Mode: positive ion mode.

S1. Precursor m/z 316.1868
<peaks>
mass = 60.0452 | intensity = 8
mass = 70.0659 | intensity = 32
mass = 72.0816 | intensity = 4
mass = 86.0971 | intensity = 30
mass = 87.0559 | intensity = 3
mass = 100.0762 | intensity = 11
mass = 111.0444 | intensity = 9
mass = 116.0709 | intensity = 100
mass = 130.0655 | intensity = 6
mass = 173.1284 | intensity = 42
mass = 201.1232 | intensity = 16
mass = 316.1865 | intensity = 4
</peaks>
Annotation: By mass alone: 173.1284 C8H17N2O2+, 116.0709 C5H10NO2+, 111.0444 C6H7O2+, 100.0762 C5H10NO+, 86.0971 C5H12N+. Eluted at 1.6 min.

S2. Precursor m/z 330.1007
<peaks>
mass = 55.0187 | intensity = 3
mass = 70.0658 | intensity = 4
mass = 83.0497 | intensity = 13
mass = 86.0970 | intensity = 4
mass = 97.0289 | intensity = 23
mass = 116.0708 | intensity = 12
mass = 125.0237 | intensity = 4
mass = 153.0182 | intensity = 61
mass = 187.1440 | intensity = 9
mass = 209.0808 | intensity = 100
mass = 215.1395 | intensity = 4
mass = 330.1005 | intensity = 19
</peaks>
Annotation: By mass alone: 116.0708 C5H10NO2+, 97.0289 C5H5O2+, 83.0497 C5H7O+. Eluted at 1.6 min.

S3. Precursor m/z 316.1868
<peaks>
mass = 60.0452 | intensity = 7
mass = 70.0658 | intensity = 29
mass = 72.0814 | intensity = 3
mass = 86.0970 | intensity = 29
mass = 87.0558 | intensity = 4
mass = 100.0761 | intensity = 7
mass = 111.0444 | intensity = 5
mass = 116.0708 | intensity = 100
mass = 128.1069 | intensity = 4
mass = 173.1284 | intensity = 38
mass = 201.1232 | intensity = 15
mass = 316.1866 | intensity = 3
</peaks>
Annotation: By mass alone: 173.1284 C8H17N2O2+, 116.0708 C5H10NO2+, 100.0761 C5H10NO+, 86.0970 C5H12N+. Eluted at 1.7 min.

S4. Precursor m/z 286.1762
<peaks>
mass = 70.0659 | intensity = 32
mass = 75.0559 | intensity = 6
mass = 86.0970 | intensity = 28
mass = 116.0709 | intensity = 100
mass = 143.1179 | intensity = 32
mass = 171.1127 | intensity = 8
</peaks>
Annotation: By mass alone: 171.1127 C8H15N2O2+, 143.1179 C7H15N2O+, 116.0709 C5H10NO2+, 86.0970 C5H12N+, 75.0559 C2H7N2O+. Eluted at 1.7 min.

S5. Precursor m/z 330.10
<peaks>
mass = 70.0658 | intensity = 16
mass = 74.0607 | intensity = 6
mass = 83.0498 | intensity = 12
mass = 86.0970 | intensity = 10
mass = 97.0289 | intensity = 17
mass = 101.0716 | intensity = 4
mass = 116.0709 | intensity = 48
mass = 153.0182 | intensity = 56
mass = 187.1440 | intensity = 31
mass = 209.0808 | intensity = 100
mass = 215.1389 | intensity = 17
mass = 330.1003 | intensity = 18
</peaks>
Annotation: By mass alone: 153.0182 C7H5O4+, 116.0709 C5H10NO2+, 97.0289 C5H5O2+, 86.0970 C5H12N+, 83.0498 C5H7O+, 74.0607 C3H8NO+. Eluted at 1.7 min.

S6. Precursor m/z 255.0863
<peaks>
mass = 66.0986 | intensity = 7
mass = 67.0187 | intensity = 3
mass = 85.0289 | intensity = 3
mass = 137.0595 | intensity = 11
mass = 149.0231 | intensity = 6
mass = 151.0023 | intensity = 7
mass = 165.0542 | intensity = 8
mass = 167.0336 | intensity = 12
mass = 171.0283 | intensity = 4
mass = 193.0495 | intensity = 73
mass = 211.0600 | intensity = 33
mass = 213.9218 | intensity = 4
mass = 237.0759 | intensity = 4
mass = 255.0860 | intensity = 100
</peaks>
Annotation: Unassigned. Eluted at 1.7 min.

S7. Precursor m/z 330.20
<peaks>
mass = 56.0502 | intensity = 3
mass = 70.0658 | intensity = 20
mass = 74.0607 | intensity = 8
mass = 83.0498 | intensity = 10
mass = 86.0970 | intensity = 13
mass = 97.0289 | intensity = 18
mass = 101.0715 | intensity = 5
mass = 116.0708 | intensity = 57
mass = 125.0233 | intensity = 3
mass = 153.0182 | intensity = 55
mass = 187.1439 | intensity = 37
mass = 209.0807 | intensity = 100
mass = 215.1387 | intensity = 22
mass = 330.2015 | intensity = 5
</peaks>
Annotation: By mass alone: 116.0708 C5H10NO2+, 101.0715 C4H9N2O+, 97.0289 C5H5O2+, 86.0970 C5H12N+. Eluted at 1.7 min.

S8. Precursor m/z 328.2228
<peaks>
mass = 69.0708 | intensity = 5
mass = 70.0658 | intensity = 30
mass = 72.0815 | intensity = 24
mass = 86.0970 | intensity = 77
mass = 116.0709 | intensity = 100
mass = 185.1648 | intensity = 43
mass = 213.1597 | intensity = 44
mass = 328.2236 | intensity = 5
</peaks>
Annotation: By mass alone: 116.0709 C5H10NO2+, 86.0970 C5H12N+. Eluted at 1.7 min.

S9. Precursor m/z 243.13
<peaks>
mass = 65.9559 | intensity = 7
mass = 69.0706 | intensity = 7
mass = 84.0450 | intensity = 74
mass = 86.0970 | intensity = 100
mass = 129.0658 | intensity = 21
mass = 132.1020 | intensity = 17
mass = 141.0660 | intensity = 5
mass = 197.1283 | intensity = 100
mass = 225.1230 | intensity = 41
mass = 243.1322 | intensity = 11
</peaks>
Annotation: By mass alone: 132.1020 C6H14NO2+. Eluted at 1.7 min.

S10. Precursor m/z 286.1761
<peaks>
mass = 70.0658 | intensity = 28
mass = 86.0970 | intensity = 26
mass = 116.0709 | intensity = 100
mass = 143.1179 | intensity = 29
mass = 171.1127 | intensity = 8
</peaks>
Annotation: By mass alone: 143.1179 C7H15N2O+, 116.0709 C5H10NO2+, 86.0970 C5H12N+. Eluted at 1.7 min.

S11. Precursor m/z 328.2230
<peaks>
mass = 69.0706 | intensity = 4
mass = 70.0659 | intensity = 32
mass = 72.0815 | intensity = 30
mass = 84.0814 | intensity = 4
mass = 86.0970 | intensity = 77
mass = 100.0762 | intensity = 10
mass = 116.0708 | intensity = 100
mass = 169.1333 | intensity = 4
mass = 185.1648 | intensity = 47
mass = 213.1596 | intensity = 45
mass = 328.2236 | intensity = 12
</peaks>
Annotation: By mass alone: 116.0708 C5H10NO2+, 100.0762 C5H10NO+, 86.0970 C5H12N+. Eluted at 1.8 min.

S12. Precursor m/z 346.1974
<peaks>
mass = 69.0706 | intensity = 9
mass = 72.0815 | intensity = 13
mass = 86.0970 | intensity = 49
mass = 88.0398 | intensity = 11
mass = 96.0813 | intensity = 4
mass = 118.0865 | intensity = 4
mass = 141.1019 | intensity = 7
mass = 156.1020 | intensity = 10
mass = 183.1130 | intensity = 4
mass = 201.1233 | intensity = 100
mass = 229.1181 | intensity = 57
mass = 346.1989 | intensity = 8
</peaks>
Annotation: By mass alone: 156.1020 C8H14NO2+, 88.0398 C3H6NO2+, 86.0970 C5H12N+. Eluted at 1.8 min.

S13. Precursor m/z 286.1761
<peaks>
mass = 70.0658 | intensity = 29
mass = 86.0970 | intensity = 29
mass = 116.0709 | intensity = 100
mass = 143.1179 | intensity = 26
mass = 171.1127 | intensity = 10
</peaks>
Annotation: By mass alone: 171.1127 C8H15N2O2+, 143.1179 C7H15N2O+, 116.0709 C5H10NO2+, 86.0970 C5H12N+. Eluted at 1.8 min.

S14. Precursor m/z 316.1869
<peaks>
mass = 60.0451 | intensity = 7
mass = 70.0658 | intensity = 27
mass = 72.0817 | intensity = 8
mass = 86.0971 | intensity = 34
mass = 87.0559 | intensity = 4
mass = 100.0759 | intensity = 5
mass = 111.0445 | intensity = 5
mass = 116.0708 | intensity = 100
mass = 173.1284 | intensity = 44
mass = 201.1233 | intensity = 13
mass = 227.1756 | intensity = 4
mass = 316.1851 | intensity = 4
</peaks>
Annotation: By mass alone: 173.1284 C8H17N2O2+, 116.0708 C5H10NO2+, 86.0971 C5H12N+. Eluted at 1.8 min.

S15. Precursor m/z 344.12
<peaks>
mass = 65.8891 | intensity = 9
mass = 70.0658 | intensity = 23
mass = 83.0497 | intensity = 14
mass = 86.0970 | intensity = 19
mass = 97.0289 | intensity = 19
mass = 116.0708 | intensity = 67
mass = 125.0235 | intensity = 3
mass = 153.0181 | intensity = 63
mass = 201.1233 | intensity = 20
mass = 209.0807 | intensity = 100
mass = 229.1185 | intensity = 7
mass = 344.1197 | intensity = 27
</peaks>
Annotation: By mass alone: 116.0708 C5H10NO2+, 97.0289 C5H5O2+, 86.0970 C5H12N+, 83.0497 C5H7O+. Eluted at 1.8 min.

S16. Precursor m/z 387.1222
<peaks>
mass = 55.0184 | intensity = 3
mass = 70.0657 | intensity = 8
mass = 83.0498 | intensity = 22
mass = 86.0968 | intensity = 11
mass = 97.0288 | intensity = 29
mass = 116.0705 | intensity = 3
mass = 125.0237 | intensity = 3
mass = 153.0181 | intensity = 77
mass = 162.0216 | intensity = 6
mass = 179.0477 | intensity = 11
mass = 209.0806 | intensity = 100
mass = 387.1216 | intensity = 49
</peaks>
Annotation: By mass alone: 97.0288 C5H5O2+, 86.0968 C5H12N+, 83.0498 C5H7O+, 70.0657 C4H8N+. Eluted at 1.8 min.

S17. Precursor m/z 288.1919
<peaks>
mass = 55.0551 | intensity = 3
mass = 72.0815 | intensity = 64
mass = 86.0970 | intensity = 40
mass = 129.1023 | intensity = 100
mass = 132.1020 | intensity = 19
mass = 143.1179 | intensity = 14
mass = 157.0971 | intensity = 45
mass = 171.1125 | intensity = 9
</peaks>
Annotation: By mass alone: 157.0971 C7H13N2O2+, 143.1179 C7H15N2O+, 132.1020 C6H14NO2+, 129.1023 C6H13N2O+, 86.0970 C5H12N+. Eluted at 1.8 min.

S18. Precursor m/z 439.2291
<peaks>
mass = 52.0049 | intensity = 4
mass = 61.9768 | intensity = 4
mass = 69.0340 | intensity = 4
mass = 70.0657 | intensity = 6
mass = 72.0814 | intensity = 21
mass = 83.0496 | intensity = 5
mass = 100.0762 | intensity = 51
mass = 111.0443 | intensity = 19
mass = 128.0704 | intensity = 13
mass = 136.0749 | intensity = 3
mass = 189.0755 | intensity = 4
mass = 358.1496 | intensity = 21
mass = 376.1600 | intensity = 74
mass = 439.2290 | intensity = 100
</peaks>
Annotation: By mass alone: 111.0443 C6H7O2+, 100.0762 C5H10NO+, 83.0496 C5H7O+, 72.0814 C4H10N+, 70.0657 C4H8N+. Eluted at 1.8 min.

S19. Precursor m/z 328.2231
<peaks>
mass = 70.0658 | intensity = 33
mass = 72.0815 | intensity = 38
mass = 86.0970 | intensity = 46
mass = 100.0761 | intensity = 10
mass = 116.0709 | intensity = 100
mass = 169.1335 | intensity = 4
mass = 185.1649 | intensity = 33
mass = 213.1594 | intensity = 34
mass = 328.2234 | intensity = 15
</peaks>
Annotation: By mass alone: 116.0709 C5H10NO2+, 100.0761 C5H10NO+, 86.0970 C5H12N+. Eluted at 1.8 min.

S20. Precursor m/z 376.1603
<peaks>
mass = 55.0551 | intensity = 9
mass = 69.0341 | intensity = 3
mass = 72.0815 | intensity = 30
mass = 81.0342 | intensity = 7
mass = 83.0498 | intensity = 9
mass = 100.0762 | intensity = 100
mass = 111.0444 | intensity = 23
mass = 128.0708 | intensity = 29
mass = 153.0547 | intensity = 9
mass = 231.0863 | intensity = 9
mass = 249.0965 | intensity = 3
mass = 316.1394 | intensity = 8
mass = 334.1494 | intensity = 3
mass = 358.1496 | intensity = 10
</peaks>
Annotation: By mass alone: 153.0547 C8H9O3+, 128.0708 C6H10NO2+, 111.0444 C6H7O2+, 100.0762 C5H10NO+, 83.0498 C5H7O+. Eluted at 1.8 min.

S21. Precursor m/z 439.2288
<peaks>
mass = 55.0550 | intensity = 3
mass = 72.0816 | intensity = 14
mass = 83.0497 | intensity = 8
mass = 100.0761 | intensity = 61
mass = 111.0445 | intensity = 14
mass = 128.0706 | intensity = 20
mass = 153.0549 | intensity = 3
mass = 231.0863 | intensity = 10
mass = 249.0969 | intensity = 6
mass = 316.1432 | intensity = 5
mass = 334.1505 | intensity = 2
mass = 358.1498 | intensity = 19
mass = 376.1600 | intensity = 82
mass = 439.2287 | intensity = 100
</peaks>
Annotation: By mass alone: 128.0706 C6H10NO2+, 111.0445 C6H7O2+, 100.0761 C5H10NO+, 83.0497 C5H7O+. Eluted at 1.9 min.

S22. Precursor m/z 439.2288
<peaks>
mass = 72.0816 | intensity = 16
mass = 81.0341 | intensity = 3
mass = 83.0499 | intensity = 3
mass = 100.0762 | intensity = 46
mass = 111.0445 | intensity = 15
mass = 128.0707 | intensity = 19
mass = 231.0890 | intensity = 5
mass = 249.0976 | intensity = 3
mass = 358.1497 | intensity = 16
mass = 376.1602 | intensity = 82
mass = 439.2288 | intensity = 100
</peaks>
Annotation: By mass alone: 128.0707 C6H10NO2+, 111.0445 C6H7O2+, 100.0762 C5H10NO+. Eluted at 1.9 min.

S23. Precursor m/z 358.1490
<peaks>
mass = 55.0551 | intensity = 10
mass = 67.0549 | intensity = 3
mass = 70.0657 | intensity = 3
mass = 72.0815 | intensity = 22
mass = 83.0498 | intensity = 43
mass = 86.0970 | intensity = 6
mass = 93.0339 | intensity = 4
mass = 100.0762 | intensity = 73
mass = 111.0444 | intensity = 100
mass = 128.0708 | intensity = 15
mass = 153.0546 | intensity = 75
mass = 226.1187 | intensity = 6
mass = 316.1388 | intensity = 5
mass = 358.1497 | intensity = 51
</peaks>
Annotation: By mass alone: 153.0546 C8H9O3+, 128.0708 C6H10NO2+, 111.0444 C6H7O2+, 100.0762 C5H10NO+, 86.0970 C5H12N+. Eluted at 1.9 min.

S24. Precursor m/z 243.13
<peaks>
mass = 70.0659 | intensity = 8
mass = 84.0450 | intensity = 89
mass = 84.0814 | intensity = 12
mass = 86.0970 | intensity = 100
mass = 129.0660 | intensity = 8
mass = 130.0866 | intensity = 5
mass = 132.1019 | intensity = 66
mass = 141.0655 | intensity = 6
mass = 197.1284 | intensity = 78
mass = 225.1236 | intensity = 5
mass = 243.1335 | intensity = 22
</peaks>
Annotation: By mass alone: 132.1019 C6H14NO2+, 86.0970 C5H12N+, 84.0814 C5H10N+, 84.0450 C4H6NO+. Eluted at 1.9 min.

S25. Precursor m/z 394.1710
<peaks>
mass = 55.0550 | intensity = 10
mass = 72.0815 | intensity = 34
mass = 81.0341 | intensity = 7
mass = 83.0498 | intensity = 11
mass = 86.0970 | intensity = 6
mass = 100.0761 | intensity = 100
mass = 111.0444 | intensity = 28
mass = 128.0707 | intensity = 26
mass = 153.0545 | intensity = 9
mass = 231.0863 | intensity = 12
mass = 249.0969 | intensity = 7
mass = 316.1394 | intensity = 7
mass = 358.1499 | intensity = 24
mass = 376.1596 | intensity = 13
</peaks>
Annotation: By mass alone: 153.0545 C8H9O3+, 128.0707 C6H10NO2+, 111.0444 C6H7O2+, 100.0761 C5H10NO+, 86.0970 C5H12N+, 83.0498 C5H7O+, 81.0341 C5H5O+. Eluted at 1.9 min.

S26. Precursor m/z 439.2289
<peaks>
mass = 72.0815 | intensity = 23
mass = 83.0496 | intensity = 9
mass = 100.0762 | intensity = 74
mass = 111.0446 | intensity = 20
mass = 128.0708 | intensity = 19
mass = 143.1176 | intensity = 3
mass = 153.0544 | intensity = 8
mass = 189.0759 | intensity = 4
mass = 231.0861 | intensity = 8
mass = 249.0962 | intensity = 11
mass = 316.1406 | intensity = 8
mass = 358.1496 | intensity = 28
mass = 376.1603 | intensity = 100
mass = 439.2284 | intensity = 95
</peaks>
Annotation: By mass alone: 128.0708 C6H10NO2+, 111.0446 C6H7O2+, 100.0762 C5H10NO+, 83.0496 C5H7O+. Eluted at 1.9 min.

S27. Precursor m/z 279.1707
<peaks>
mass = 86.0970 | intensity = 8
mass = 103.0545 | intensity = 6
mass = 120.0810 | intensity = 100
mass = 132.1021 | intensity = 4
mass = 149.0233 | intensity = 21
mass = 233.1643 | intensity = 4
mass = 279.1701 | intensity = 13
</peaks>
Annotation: By mass alone: 149.0233 C8H5O3+, 120.0810 C8H10N+, 103.0545 C8H7+, 86.0970 C5H12N+. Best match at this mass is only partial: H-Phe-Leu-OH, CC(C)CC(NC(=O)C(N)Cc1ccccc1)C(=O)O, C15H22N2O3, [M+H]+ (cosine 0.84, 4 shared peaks). Eluted at 2.0 min.

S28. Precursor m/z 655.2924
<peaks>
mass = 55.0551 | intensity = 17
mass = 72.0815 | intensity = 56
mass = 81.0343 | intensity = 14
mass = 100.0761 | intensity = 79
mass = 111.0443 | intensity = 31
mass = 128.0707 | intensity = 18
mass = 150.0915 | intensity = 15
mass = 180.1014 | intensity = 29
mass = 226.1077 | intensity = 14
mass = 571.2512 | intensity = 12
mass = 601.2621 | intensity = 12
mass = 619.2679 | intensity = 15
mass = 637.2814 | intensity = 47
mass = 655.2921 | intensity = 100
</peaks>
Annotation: By mass alone: 150.0915 C9H12NO+, 128.0707 C6H10NO2+, 111.0443 C6H7O2+, 100.0761 C5H10NO+. Eluted at 2.0 min.

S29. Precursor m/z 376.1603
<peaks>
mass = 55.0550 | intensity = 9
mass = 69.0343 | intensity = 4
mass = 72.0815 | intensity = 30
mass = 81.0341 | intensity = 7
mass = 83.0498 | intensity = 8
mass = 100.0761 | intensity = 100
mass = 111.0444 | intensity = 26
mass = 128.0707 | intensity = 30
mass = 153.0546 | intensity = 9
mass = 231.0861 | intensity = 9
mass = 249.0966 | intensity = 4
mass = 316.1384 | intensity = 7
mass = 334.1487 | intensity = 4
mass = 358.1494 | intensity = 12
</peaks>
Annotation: By mass alone: 153.0546 C8H9O3+, 128.0707 C6H10NO2+, 111.0444 C6H7O2+, 100.0761 C5H10NO+, 83.0498 C5H7O+, 81.0341 C5H5O+. Eluted at 2.0 min.

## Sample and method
Organism: Curvularia lunata
MS platform: Q Exactive Plus
Preparation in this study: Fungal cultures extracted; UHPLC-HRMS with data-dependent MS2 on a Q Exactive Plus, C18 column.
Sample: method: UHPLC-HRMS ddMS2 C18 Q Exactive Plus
Data set: environmental fungi dataset 01
Tags: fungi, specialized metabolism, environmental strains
